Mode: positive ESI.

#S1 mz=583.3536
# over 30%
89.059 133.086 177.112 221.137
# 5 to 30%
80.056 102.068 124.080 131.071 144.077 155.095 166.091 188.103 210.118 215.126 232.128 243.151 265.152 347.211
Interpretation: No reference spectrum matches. Formula: undetermined. Small ions: 89.059 C4H9O2+. It comes off at 242 s.

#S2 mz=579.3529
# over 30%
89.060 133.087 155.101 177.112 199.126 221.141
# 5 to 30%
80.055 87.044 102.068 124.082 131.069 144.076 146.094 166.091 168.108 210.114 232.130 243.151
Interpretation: Best ion formula, uncertain: C32H51O9+. This scan alone may not settle the call. It comes off at 243 s.

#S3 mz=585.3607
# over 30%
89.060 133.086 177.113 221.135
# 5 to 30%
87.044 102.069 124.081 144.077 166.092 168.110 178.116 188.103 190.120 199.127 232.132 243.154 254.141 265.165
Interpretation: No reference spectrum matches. Formula: undetermined. Small ions: 89.060 C4H9O2+, 87.044 C4H7O2+. It comes off at 243 s.

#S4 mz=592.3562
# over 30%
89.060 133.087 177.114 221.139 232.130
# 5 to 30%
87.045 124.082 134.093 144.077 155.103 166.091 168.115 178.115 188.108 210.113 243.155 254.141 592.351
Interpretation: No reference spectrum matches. Formula: undetermined. Small ions: 89.060 C4H9O2+, 87.045 C4H7O2+. It comes off at 243 s.

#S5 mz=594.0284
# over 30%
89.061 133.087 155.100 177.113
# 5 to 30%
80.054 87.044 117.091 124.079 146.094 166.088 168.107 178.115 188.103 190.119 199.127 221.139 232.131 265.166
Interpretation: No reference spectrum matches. Formula: undetermined. Small ions: 87.044 C4H7O2+. It comes off at 244 s.

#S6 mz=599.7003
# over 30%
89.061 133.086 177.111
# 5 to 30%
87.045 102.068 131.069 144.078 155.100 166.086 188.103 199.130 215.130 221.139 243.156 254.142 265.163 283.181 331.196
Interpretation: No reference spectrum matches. Formula: undetermined. Small ions: 87.045 C4H7O2+. It comes off at 244 s.

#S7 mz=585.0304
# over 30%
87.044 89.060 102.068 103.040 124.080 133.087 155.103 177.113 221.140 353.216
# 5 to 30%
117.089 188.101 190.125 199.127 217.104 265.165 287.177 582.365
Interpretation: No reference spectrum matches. Formula: undetermined. Small ions: 89.060 C4H9O2+, 87.044 C4H7O2+. It comes off at 244 s.

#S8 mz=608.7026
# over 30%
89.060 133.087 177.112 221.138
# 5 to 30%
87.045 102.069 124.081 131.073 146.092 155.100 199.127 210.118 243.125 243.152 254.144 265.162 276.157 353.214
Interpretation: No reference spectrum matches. Formula: undetermined. Small ions: 89.060 C4H9O2+. It comes off at 245 s.

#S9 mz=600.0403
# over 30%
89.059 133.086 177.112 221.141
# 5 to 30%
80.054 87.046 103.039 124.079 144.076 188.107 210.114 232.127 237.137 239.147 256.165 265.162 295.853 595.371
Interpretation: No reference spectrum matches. Formula: undetermined. Small ions: 144.076 C5H10N3O2+, 103.039 C4H7O3+, 89.059 C4H9O2+. It comes off at 245 s.

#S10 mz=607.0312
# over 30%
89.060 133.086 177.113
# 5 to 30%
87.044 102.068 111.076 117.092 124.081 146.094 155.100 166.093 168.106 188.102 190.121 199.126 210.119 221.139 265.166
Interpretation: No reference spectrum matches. Formula: undetermined. Small ions: 117.092 C6H13O2+, 89.060 C4H9O2+, 87.044 C4H7O2+. It comes off at 245 s.

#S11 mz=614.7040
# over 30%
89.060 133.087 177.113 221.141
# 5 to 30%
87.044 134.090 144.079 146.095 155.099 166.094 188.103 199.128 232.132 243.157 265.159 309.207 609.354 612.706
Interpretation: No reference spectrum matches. Formula: undetermined. Small ions: 89.060 C4H9O2+, 87.044 C4H7O2+. It comes off at 245 s.

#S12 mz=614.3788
# over 30%
89.060 133.085 146.093 177.113 221.141
# 5 to 30%
87.045 [C4H7O2+] 124.082 155.100 166.091 168.104 188.106 [C12H14NO+] 199.127 243.153 254.137 [C13H20NO4+] 276.158 [C16H22NO3+] 353.218 498.683 607.366
Interpretation: Best ion formula, uncertain: C32H57NO8P+. This scan alone may not settle the call. It comes off at 246 s.

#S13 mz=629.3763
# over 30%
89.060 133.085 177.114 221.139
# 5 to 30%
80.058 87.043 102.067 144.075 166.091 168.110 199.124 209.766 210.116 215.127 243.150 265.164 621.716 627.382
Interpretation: Best ion formula, uncertain: C29H57O14+. It comes off at 246 s.

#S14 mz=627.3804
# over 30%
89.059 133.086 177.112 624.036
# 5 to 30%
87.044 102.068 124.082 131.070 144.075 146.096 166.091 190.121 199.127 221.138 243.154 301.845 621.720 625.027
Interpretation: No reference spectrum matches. Formula: undetermined. Small ions: 146.096 C10H12N+, 89.059 C4H9O2+, 87.044 C4H7O2+. It comes off at 246 s.

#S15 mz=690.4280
# over 30%
215.129 [C14H17NO+•] 690.427 [precursor]
# 5 to 30%
87.046 89.063 97.102 [C7H13+] 107.075 131.075 133.088 153.088 166.094 177.111 216.135 254.144 259.153 [C13H23O5+] 265.165 [C12H25O6+] 435.270 655.398 673.433
Interpretation: Composition C31H64NO15+; not identified further. This scan alone may not settle the call. It comes off at 246 s.

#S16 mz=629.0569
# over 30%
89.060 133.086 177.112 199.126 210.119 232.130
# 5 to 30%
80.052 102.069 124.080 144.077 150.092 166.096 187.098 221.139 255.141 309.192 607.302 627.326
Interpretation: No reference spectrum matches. Formula: undetermined. Small ions: 150.092 C9H12NO+, 89.060 C4H9O2+. It comes off at 247 s.

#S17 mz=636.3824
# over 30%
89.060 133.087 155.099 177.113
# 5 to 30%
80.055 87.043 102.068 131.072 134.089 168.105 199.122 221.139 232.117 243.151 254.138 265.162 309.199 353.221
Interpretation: Best ion formula, uncertain: C27H58NO15+. This spectrum alone may not be enough to confirm it. It comes off at 247 s.

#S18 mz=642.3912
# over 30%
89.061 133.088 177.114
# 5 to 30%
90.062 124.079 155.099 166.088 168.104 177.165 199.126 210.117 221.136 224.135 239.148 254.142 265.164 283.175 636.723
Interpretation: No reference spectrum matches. Formula: undetermined. It comes off at 247 s.

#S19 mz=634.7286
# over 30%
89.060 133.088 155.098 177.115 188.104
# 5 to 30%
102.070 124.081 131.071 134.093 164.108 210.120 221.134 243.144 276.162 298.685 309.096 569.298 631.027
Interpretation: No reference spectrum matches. Formula: undetermined. Small ions: 89.060 C4H9O2+. It comes off at 247 s.

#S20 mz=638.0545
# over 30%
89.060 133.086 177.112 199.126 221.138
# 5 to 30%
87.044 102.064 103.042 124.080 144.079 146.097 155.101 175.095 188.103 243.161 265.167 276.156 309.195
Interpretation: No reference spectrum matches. Formula: undetermined. Small ions: 146.097 C10H12N+, 89.060 C4H9O2+, 87.044 C4H7O2+. It comes off at 247 s.

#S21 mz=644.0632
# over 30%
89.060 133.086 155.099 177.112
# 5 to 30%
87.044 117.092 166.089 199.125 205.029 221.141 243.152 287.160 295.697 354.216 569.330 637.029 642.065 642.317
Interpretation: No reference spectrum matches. Formula: undetermined. Small ions: 89.060 C4H9O2+, 87.044 C4H7O2+. It comes off at 247 s.

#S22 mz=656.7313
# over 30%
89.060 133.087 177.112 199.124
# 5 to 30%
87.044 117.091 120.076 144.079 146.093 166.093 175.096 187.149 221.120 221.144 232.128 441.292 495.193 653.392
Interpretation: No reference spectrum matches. Formula: undetermined. Small ions: 117.091 C6H13O2+, 89.060 C4H9O2+, 87.044 C4H7O2+. It comes off at 248 s.

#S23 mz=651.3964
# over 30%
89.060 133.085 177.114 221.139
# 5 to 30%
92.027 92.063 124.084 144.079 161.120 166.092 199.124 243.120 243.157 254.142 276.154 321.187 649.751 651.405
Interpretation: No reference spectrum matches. Formula: undetermined. Small ions: 89.060 C4H9O2+. It comes off at 248 s.

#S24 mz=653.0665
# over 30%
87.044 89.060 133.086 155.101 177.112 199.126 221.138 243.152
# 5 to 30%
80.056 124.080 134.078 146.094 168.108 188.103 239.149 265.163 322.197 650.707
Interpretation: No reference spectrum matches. Formula: undetermined. Small ions: 89.060 C4H9O2+, 87.044 C4H7O2+. It comes off at 248 s.

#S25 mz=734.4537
# over 30%
89.060 [C4H9O2+] 215.130 [C14H17NO+•] 734.455 [precursor]
# 5 to 30%
125.054 133.089 141.000 155.072 [C11H9N+•] 159.117 [C12H15+] 182.106 199.124 213.115 [C14H15NO+•] 216.131 259.157 [C16H21NO2+•] 303.098 303.180 [C15H27O6+] 475.192 727.919 731.447
Interpretation: Composition C33H68NO16+; not identified further. This scan alone may not settle the call. It comes off at 248 s.

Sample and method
Organism or sample type: Homo sapiens
MS platform: maXis
Preparation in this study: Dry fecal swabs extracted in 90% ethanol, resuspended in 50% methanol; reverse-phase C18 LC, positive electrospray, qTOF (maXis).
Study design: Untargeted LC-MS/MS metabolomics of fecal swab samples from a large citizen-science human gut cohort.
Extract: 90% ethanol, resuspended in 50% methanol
Clinical group: healthy
Material: feces
Dataset: AmericanGut3K dataset
Keywords: Fecal
